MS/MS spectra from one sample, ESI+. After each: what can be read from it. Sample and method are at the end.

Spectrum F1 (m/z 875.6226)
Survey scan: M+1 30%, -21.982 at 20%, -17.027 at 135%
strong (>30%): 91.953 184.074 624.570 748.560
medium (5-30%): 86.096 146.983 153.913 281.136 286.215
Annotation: Tentative composition C48H89N2NaO8P+. Another ion of the same compound would help confirm this. Estimated probability 0.86. Eluted at 12.8 min. Collision energy 27.5.
Annotated peaks: 86.096: C5H12N+ | 146.983: C2H5NaO4P+ | 286.215: C17H29NNaO+

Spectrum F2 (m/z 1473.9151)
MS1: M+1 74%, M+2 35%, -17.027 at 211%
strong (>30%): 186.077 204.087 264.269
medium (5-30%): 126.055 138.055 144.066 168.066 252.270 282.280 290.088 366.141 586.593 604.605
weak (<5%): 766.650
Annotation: Tentative composition C71H133N4O27+. Estimated probability 0.57. Eluted at 12.8 min. Collision energy 27.5.
Annotated peaks: 126.055: C6H8NO2+ | 138.055: C7H8NO2+ | 144.066: C6H10NO3+ | 168.066: C8H10NO3+ | 186.077: C8H12NO4+ | 204.087: C8H14NO5+ | 252.270: C17H34N+ | 264.269: C18H34N+ | 282.280: C18H36NO+ | 290.088: C11H16NO8+ | 366.141: C14H24NO10+

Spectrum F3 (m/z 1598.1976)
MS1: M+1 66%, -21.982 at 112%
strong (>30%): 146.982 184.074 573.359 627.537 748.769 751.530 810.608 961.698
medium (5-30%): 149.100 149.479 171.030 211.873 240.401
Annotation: Tentative composition C88H172N2NaO16P2+. Another ion of the same compound would help confirm this. Much of the strong signal is not assigned to this ion. Eluted at 12.7 min. Collision energy 27.5.

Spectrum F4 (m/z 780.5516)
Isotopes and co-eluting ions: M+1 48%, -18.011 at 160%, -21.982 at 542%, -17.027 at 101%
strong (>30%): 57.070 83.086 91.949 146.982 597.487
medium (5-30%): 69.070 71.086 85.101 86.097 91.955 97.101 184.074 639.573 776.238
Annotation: Tentatively the lipid PC 34:2 (C42H80NO8P, [M+Na]+). Estimated probability 0.59. Eluted at 12.7 min. Collision energy 27.5.
Annotated peaks: 57.070: C4H9+ | 69.070: C5H9+ | 71.086: C5H11+ | 83.086: C6H11+ | 85.101: C6H13+ | 86.097: C5H12N+ | 97.101: C7H13+ | 146.982: C2H5NaO4P+ | 639.573: C41H76NaO3+ loss of CH4NO5P

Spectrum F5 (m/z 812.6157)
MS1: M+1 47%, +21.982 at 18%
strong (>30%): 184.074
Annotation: C46H87NO8P+; most likely C46H86NO8P as [M+H]+. No structure assigned. Class: Glycerophospholipids. Estimated probability 0.89. Eluted at 12.8 min. Collision energy 27.5.
Annotated peaks: 184.074: C5H15NO4P+

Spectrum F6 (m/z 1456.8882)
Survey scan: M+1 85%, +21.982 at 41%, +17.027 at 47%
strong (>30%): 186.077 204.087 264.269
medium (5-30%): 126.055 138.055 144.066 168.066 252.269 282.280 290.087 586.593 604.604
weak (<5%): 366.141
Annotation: C71H130N3O27+; most likely C71H129N3O27 as [M+H]+. No structure assigned. Class: Sphingolipids. Estimated probability 0.88. Eluted at 12.8 min. Collision energy 27.5.
Annotated peaks: 126.055: C6H8NO2+ | 138.055: C7H8NO2+ | 144.066: C6H10NO3+ | 168.066: C8H10NO3+ | 186.077: C8H12NO4+ | 204.087: C8H14NO5+ | 252.269: C17H34N+ | 264.269: C18H34N+ | 282.280: C18H36NO+ | 290.087: C11H16NO8+ | 366.141: C14H24NO10+
Candidates for C71H129N3O27 [M+H]+, with the chance of each: CCCCCCCCCCCCCC=CC(O)C(COC1OC(CO)C(OC2OC(CO)C(OC3OC(CO)C(O)C(O)C3NC(C)=O)C(OC3(C(=O)O)CC(O)C(NC(=O)CO)C(C(O)C(O)CO)O3)C2O)C(O)C1O)NC(=O)CCCCCCCCCCCCCCCCCCCCC, p=46% | none of these, p=54%

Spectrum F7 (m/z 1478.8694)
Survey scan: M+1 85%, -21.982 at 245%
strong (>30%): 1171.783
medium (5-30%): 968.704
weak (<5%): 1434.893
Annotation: C71H129N3NaO27+; most likely C71H129N3O27 as [M+Na]+. No structure assigned. Estimated probability 0.83. Eluted at 12.8 min. Collision energy 27.5.
Annotated peaks: 1434.893: C70H129N3NaO25+ loss of CO2
Candidates for C71H129N3O27 [M+Na]+, with the chance of each: CCCCCCCCCCCCCC=CC(O)C(COC1OC(CO)C(OC2OC(CO)C(OC3OC(CO)C(O)C(O)C3NC(C)=O)C(OC3(C(=O)O)CC(O)C(NC(=O)CO)C(C(O)C(O)CO)O3)C2O)C(O)C1O)NC(=O)CCCCCCCCCCCCCCCCCCCCC, p=46% | none of these, p=54%

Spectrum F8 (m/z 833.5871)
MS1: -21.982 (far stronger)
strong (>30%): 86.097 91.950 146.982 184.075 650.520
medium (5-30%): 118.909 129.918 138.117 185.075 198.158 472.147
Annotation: Likely the lipid PC 38:4 (C46H84NO8P, [M+Na]+). The selected precursor is its M+1 isotope peak. Estimated probability 0.89. Eluted at 12.8 min. Collision energy 27.5.

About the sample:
MS platform: Thermo Q Exactive Orbitrap
Study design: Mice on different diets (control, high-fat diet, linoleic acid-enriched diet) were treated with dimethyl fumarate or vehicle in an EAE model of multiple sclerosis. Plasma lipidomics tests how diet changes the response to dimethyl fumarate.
Run type: pooled QC
This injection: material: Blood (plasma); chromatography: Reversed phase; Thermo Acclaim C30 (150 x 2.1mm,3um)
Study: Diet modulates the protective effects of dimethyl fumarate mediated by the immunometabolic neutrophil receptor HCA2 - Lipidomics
